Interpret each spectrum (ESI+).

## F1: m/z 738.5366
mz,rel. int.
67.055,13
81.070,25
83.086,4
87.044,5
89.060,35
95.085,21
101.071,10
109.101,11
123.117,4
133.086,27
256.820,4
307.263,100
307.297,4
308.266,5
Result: [M+NH4]+ of C38H72O12; a weak lead is CCCCCC=CCC=CCCCCCCCC(=O)OCCOCCOCCOCCOCCOCCOCCOCCOCCOCCO or something close to it. (p = 0.65). Observed at 327 s.
Structure candidates for C38H72O12 [M+NH4]+, most likely first: CCCCCC=CCC=CCCCCCCCC(=O)OCCOCCOCCOCCOCCOCCOCCOCCOCCOCCO (0.65); none of these (0.35)
Assigned peaks: 307.263 = C20H35O2+; 133.086 = C6H13O3+; 123.117 = C9H15+; 109.101 = C8H13+; 95.085 = C7H11+; 89.060 = C4H9O2+; 87.044 = C4H7O2+; 81.070 = C6H9+; 67.055 = C5H7+

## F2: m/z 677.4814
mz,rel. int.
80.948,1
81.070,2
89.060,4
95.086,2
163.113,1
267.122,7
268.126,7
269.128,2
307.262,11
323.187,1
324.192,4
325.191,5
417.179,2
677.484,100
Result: C34H70NaO11+; most likely C34H70O11 as [M+Na]+. No structure assigned. Likely class: Organooxygen compounds. This ion alone may not settle the call. (p = 0.77). Observed at 323 s.
Assigned peaks: 677.484 = C34H70NaO11+ (precursor); 323.187 = C18H27O5+; 267.122 = C14H19O5+; 163.113 = C11H15O+; 95.086 = C7H11+; 89.060 = C4H9O2+; 81.070 = C6H9+

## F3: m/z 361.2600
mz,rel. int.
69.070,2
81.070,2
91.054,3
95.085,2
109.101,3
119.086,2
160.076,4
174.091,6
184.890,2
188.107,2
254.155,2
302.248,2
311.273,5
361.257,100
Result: Small ions: 119.086 C9H11+, 109.101 C8H13+, 95.085 C7H11+, 91.054 C7H7+, 81.070 C6H9+, 69.070 C5H9+. Observed at 322 s.

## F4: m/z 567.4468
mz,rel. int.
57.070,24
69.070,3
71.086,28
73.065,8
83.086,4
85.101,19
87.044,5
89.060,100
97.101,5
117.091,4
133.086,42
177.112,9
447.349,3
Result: [M+H]+ of C30H62O9; a weak lead is CCCCCCCCCCCCCCOCCOCCOCCOCCOCCOCCOCCOCCO or something close to it. Likely class: Organooxygen compounds. (p = 0.52). Observed at 324 s.
Structure candidates for C30H62O9 [M+H]+, most likely first: CCCCCCCCCCCCCCOCCOCCOCCOCCOCCOCCOCCOCCO (0.52); none of these (0.48)
Assigned peaks: 177.112 = C8H17O4+; 133.086 = C6H13O3+; 97.101 = C7H13+; 89.060 = C4H9O2+; 87.044 = C4H7O2+; 85.101 = C6H13+; 73.065 = C4H9O+; 71.086 = C5H11+; 57.070 = C4H9+

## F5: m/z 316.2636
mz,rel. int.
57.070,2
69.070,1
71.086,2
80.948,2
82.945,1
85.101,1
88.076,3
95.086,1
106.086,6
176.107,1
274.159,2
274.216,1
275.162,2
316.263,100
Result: Ion formula probably C21H34NO+. This ion alone may not settle the call. Observed at 312 s.

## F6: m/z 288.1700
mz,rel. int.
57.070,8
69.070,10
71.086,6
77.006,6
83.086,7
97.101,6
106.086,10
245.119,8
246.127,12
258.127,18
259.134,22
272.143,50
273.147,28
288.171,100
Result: Small ions: 106.086 C4H12NO2+, 97.101 C7H13+, 83.086 C6H11+, 71.086 C5H11+, 69.070 C5H9+, 57.070 C4H9+. Observed at 315 s.

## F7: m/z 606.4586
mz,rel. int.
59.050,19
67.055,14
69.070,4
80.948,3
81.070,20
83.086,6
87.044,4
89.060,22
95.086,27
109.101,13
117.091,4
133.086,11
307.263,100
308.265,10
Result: C32H64NO9+; most likely C32H60O9 as [M+NH4]+. No structure assigned. Likely class: Fatty Acyls. (p = 0.87). Observed at 329 s.
Structure candidates for C32H60O9 [M+NH4]+, most likely first: CCCCCC=CCC=CCCCCCCCC(=O)OCCOCCOCCOCCOCCOCCOCCO (in silico) (0.18); none of these (0.82)
Assigned peaks: 307.263 = C20H35O2+; 109.101 = C8H13+; 95.086 = C7H11+; 83.086 = C6H11+; 81.070 = C6H9+; 67.055 = C5H7+; 59.050 = C3H7O+

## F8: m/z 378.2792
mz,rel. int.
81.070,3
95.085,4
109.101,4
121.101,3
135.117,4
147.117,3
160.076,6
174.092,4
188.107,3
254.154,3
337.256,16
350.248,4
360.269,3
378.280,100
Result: Ion formula probably C26H36NO+. (p = 0.56). Observed at 320 s.
Assigned peaks: 378.280 = C26H36NO+ (precursor); 360.269 = C26H34N+ (loss of H2O); 350.248 = C24H32NO+ (loss of C2H4); 254.154 = C17H20NO+; 188.107 = C12H14NO+; 174.092 = C11H12NO+; 160.076 = C10H10NO+; 147.117 = C11H15+; 135.117 = C10H15+; 121.101 = C9H13+; 109.101 = C8H13+; 95.085 = C7H11+; 81.070 = C6H9+

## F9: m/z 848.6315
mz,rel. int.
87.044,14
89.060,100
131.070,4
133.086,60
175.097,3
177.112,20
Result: Ion formula probably C42H90NO15+. (p = 0.58). Observed at 314 s.
Structure candidates for C42H86O15 [M+NH4]+, most likely first: CCCCCCCCCCCCCCOCCOCCOCCOCCOCCOCCOCCOCCOCCOCCOCCOCCOCCOCCO (0.46); none of these (0.54)
Assigned peaks: 177.112 = C8H17O4+; 133.086 = C6H13O3+; 131.070 = C6H11O3+; 89.060 = C4H9O2+; 87.044 = C4H7O2+

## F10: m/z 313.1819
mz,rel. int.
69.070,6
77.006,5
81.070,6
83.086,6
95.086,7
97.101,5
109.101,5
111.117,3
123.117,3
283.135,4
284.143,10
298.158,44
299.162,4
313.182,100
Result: Ion formula probably C20H25O3+. May be an in-source fragment. Observed at 326 s.

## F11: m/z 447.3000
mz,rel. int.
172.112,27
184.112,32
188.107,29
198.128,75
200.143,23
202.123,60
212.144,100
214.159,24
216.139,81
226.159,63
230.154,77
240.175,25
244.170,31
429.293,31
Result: C29H39N2O2+; most likely C29H38N2O2 as [M+H]+. No structure assigned. (p = 0.84). Observed at 326 s.
Assigned peaks: 429.293 = C29H37N2O+ (loss of H2O); 244.170 = C16H22NO+; 240.175 = C17H22N+; 230.154 = C15H20NO+; 226.159 = C16H20N+; 216.139 = C14H18NO+; 214.159 = C15H20N+; 212.144 = C15H18N+; 202.123 = C13H16NO+; 200.143 = C14H18N+; 198.128 = C14H16N+; 188.107 = C12H14NO+; 184.112 = C13H14N+; 172.112 = C12H14N+

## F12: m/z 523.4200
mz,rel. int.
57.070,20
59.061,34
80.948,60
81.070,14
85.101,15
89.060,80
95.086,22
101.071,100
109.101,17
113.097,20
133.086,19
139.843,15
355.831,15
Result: Ion formula probably C28H59O8+. This ion alone may not settle the call. Observed at 327 s.

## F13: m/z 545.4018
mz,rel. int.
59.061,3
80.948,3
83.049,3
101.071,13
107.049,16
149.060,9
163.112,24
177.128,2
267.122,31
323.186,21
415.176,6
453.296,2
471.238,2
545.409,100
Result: Small ions: 101.071 C4H9N2O+, 83.049 C5H7O+, 59.061 C2H7N2+. Observed at 322 s.

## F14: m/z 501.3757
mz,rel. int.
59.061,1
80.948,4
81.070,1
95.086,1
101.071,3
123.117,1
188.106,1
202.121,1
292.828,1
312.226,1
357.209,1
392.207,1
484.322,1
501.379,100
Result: Small ions: 123.117 C9H15+, 101.071 C4H9N2O+, 95.086 C7H11+, 81.070 C6H9+, 59.061 C2H7N2+. Observed at 323 s.

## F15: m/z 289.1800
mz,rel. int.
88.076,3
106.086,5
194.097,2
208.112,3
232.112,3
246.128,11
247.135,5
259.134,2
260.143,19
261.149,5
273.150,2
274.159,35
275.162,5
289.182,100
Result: Small ions: 88.076 C4H10NO+. Observed at 326 s.

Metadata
Source given for the study: environmental samples
Instrument: Q Exactive
Preparation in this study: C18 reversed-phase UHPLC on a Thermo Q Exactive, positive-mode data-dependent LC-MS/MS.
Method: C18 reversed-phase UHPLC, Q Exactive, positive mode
Study: EMP 500 Metabolomics
